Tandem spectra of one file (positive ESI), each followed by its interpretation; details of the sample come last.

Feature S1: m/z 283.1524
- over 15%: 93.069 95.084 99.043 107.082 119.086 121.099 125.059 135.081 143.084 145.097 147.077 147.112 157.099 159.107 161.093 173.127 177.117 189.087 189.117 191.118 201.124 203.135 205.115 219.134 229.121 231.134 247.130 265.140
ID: Likely formula C15H22O5 ([M+H]+, ion C15H23O5+). Eluted at 7.5 min.

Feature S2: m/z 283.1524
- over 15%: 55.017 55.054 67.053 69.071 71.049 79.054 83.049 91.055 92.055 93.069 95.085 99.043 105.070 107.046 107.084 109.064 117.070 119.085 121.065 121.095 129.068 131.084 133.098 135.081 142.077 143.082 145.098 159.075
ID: Likely artemisinin, CC1CCC2C(C)C(=O)OC3OC4(C)CCC1C32OO4 or a close isomer (C15H22O5, [M+H]+). (p = 0.71). Eluted at 7.5 min.
Ranked candidates for C15H22O5 [M+H]+: artemisinin, CC1CCC2C(C)C(=O)OC3OC4(C)CCC1C32OO4: 0.22; CC1CCC2C(C)C(=O)OC3OC(C)C4CC1C32OO4: 0.05; other: 0.73
Peak formulas, by exact mass: 135.081 C9H11O+ loss of C6H12O4; 121.065 C8H9O+ loss of C7H14O4; 119.085 C9H11+ loss of C6H12O5; 117.070 C9H9+ loss of C6H14O5; 109.064 C7H9O+ loss of C8H14O4; 107.084 C8H11+ loss of C7H12O5; 105.070 C8H9+ loss of C7H14O5; 99.043 C5H7O2+ loss of C10H16O3; 95.085 C7H11+ loss of C8H12O5; 93.069 C7H9+ loss of C8H14O5; 91.055 C7H7+ loss of C8H16O5; 83.049 C5H7O+; 79.054 C6H7+; 71.049 C4H7O+; 69.071 C5H9+; 67.053 C5H7+; 55.054 C4H7+; 55.017 C3H3O+

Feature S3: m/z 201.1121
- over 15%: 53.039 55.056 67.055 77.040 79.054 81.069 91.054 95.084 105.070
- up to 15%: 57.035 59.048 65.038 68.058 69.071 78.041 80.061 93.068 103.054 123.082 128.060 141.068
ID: Likely formula C10H16O4 ([M+H]+, ion C10H17O4+). (p = 0.75). Eluted at 7.5 min.
Peak formulas, by exact mass: 105.070 C8H9+ loss of C2H8O4; 103.054 C8H7+ loss of C2H10O4; 95.084 C7H11+ loss of C3H6O4; 93.068 C7H9+ loss of C3H8O4; 91.054 C7H7+ loss of C3H10O4; 81.069 C6H9+ loss of C4H8O4; 79.054 C6H7+ loss of C4H10O4; 77.040 C6H5+ loss of C4H12O4; 69.071 C5H9+ loss of C5H8O4; 67.055 C5H7+ loss of C5H10O4; 65.038 C5H5+ loss of C5H12O4; 59.048 C3H7O+ loss of C7H10O3; 53.039 C4H5+ loss of C6H12O4

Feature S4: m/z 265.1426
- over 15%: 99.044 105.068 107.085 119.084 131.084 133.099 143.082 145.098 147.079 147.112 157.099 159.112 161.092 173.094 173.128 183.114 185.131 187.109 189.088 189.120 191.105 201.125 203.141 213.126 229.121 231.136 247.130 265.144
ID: The ion is C15H21O4+. Likely class: Prenol lipids. (p = 1.00). Eluted at 7.5 min.
Peak formulas, by exact mass: 265.144 C15H21O4+ precursor; 247.130 C15H19O3+ loss of H2O; 229.121 C15H17O2+ loss of 2 H2O; 203.141 C14H19O+ loss of CH2O3; 201.125 C14H17O+ loss of CH2O2 + H2O; 191.105 C12H15O2+ loss of C3H6O2; 189.088 C12H13O2+ loss of C3H8O2; 185.131 C14H17+ loss of CH4O4; 173.094 C12H13O+ loss of C3H8O3; 157.099 C12H13+ loss of C3H8O4; 147.079 C10H11O+ loss of C5H10O3; 119.084 C9H11+ loss of C6H10O4; 107.085 C8H11+ loss of C7H10O4; 105.068 C8H9+ loss of C7H12O4; 99.044 C5H7O2+ loss of C10H14O2

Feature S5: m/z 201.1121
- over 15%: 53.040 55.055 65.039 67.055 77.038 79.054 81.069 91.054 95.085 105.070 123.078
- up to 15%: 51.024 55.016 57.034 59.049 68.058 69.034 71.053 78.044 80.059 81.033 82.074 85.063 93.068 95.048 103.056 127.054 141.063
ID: Likely formula C10H16O4 ([M+H]+, ion C10H17O4+). (p = 0.75). Eluted at 7.6 min.
Peak formulas, by exact mass: 123.078 C8H11O+ loss of C2H6O3; 105.070 C8H9+ loss of C2H8O4; 95.085 C7H11+ loss of C3H6O4; 95.048 C6H7O+ loss of C4H10O3; 93.068 C7H9+ loss of C3H8O4; 91.054 C7H7+ loss of C3H10O4; 85.063 C5H9O+ loss of C5H8O3; 81.069 C6H9+ loss of C4H8O4; 81.033 C5H5O+ loss of C5H12O3; 79.054 C6H7+ loss of C4H10O4; 77.038 C6H5+ loss of C4H12O4; 69.034 C4H5O+ loss of C6H12O3; 67.055 C5H7+ loss of C5H10O4; 65.039 C5H5+ loss of C5H12O4; 59.049 C3H7O+ loss of C7H10O3; 57.034 C3H5O+ loss of C7H12O3; 55.055 C4H7+ loss of C6H10O4; 53.040 C4H5+ loss of C6H12O4

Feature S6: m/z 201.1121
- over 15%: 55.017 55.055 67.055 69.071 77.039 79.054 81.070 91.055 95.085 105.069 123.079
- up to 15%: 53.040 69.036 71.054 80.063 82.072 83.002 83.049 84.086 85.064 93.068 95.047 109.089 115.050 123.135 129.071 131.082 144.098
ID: Likely formula C10H16O4 ([M+H]+, ion C10H17O4+). (p = 0.74). Eluted at 7.7 min.
Peak formulas, by exact mass: 123.079 C8H11O+ loss of C2H6O3; 105.069 C8H9+ loss of C2H8O4; 95.085 C7H11+ loss of C3H6O4; 91.055 C7H7+ loss of C3H10O4; 85.064 C5H9O+ loss of C5H8O3; 83.049 C5H7O+ loss of C5H10O3; 81.070 C6H9+ loss of C4H8O4; 79.054 C6H7+ loss of C4H10O4; 77.039 C6H5+ loss of C4H12O4; 69.071 C5H9+ loss of C5H8O4; 67.055 C5H7+ loss of C5H10O4; 55.055 C4H7+ loss of C6H10O4; 55.017 C3H3O+ loss of C7H14O3

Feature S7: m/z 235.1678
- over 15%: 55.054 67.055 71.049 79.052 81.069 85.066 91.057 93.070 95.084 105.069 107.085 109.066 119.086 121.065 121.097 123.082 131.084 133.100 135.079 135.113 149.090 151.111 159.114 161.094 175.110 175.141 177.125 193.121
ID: Likely formula C15H22O2 ([M+H]+, ion C15H23O2+). (p = 0.87). Eluted at 7.8 min.
Ranked candidates for C15H22O2 [M+H]+: Curcumenone, CC(=O)CCC1C2CC(=C(C)C)C(=O)CC12C: 0.20; C=C(C)C1CCC(C)=C(CCC(C)=O)C(=O)C1: 0.04; CC(=O)CCC(=CC1=C(C)CCC1=O)C(C)C: 0.03; other: 0.73
Peak formulas, by exact mass: 193.121 C12H17O2+ loss of C3H6; 175.110 C12H15O+ loss of C3H8O; 161.094 C11H13O+ loss of C4H10O; 151.111 C10H15O+ loss of C5H8O; 135.079 C9H11O+ loss of C6H12O; 121.065 C8H9O+ loss of C7H14O; 119.086 C9H11+ loss of C6H12O2; 109.066 C7H9O+ loss of C8H14O; 107.085 C8H11+ loss of C7H12O2; 105.069 C8H9+ loss of C7H14O2; 95.084 C7H11+ loss of C8H12O2; 93.070 C7H9+ loss of C8H14O2; 85.066 C5H9O+ loss of C10H14O; 81.069 C6H9+ loss of C9H14O2; 79.052 C6H7+ loss of C9H16O2; 71.049 C4H7O+ loss of C11H16O; 67.055 C5H7+ loss of C10H16O2; 55.054 C4H7+ loss of C11H16O2

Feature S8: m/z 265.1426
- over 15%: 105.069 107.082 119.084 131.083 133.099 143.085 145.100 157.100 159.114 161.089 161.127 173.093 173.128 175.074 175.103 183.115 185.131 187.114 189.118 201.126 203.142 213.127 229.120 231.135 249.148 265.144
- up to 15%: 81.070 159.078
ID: The ion is C15H21O4+. Likely class: Prenol lipids. (p = 1.00). Eluted at 7.8 min.
Peak formulas, by exact mass: 265.144 C15H21O4+ precursor; 229.120 C15H17O2+ loss of 2 H2O; 203.142 C14H19O+ loss of CH2O3; 201.126 C14H17O+ loss of CH2O2 + H2O; 185.131 C14H17+ loss of CH4O4; 183.115 C14H15+ loss of CH6O4; 175.074 C11H11O2+ loss of C4H10O2; 159.078 C11H11O+ loss of C4H10O3; 157.100 C12H13+ loss of C3H8O4; 143.085 C11H11+ loss of C4H10O4; 119.084 C9H11+ loss of C6H10O4; 105.069 C8H9+ loss of C7H12O4; 81.070 C6H9+ loss of C9H12O4

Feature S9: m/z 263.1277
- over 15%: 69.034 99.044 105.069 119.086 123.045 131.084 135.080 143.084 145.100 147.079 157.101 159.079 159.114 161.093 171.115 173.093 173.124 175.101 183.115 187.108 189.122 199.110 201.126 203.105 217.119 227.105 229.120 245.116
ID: The ion is C15H19O4+. (p = 1.00). Eluted at 8.1 min.
Peak formulas, by exact mass: 245.116 C15H17O3+ loss of H2O; 227.105 C15H15O2+ loss of 2 H2O; 217.119 C14H17O2+ loss of CH2O2; 203.105 C13H15O2+ loss of C2H4O2; 201.126 C14H17O+ loss of CH2O3; 199.110 C14H15O+ loss of CH2O2 + H2O; 183.115 C14H15+ loss of CH4O4; 171.115 C13H15+ loss of C2H4O4; 159.079 C11H11O+ loss of C4H8O3; 157.101 C12H13+ loss of C3H6O4; 147.079 C10H11O+ loss of C5H8O3; 143.084 C11H11+ loss of C4H8O4; 135.080 C9H11O+ loss of C6H8O3; 123.045 C7H7O2+ loss of C8H12O2; 119.086 C9H11+ loss of C6H8O4; 105.069 C8H9+ loss of C7H10O4; 99.044 C5H7O2+ loss of C10H12O2; 69.034 C4H5O+ loss of C11H14O3

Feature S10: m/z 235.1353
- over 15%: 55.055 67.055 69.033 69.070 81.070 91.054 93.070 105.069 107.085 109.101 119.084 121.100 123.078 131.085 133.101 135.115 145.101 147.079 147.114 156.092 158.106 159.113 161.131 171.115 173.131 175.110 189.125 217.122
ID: Fragments with one fitting formula: 91.054 C7H7+, 69.070 C5H9+, 67.055 C5H7+, 55.055 C4H7+. Tentative formulas, best first: C11H23O3S+ (58% of fragment height). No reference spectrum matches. Eluted at 8.1 min.

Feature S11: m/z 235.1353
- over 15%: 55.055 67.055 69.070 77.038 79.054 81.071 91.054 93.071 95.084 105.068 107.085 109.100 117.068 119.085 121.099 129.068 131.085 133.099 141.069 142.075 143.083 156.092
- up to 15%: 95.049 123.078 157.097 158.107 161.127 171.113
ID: Fragments with one fitting formula: 93.071 C7H9+, 69.070 C5H9+, 67.055 C5H7+, 55.055 C4H7+. Tentative formulas, best first: C11H23O3S+ (72% of fragment height). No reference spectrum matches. Eluted at 8.1 min.

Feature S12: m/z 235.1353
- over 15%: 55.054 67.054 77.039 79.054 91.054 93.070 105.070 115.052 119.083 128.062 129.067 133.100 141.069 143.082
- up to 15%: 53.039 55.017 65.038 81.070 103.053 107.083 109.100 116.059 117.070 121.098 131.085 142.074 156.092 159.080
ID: Fragments with one fitting formula: 77.039 C6H5+, 67.054 C5H7+, 55.054 C4H7+. Tentative formulas, best first: C11H23O3S+ (72% of fragment height). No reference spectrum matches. Eluted at 8.1 min.

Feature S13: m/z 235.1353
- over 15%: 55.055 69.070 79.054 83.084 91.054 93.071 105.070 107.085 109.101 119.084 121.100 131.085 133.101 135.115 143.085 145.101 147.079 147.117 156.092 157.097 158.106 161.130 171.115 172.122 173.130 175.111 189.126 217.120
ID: Fragments with one fitting formula: 93.071 C7H9+, 83.084 C6H11+, 69.070 C5H9+, 55.055 C4H7+. Tentative formulas, best first: C11H23O3S+ (59% of fragment height). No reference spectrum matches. Eluted at 8.2 min.

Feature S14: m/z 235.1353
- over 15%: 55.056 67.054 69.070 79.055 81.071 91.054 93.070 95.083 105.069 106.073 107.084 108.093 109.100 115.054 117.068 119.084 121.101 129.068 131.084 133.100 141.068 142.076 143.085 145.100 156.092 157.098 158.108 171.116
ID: Fragments with one fitting formula: 115.054 C9H7+, 93.070 C7H9+, 91.054 C7H7+, 81.071 C6H9+, 79.055 C6H7+, 69.070 C5H9+. Tentative formulas, best first: C11H23O3S+ (70% of fragment height). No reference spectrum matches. Eluted at 8.2 min.

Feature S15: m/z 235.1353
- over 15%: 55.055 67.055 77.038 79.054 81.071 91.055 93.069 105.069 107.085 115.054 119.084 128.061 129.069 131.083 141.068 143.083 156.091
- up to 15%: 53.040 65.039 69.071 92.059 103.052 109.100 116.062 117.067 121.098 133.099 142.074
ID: Fragments with one fitting formula: 91.055 C7H7+, 81.071 C6H9+, 67.055 C5H7+, 65.039 C5H5+, 55.055 C4H7+. Tentative formulas, best first: C11H23O3S+ (76% of fragment height). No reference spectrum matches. Eluted at 8.2 min.

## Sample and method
Species: Sarcandra hainanensis
Acquired on: 6520B Q-TOF LC/MS
Study design: UPLC-MS/MS profiling of a Sarcandra hainanensis plant extract to discover lindenane sesquiterpenoids. Runs differ only by the precursor m/z range acquired; there is no comparison between experimental groups.
Material: plant extract
Project: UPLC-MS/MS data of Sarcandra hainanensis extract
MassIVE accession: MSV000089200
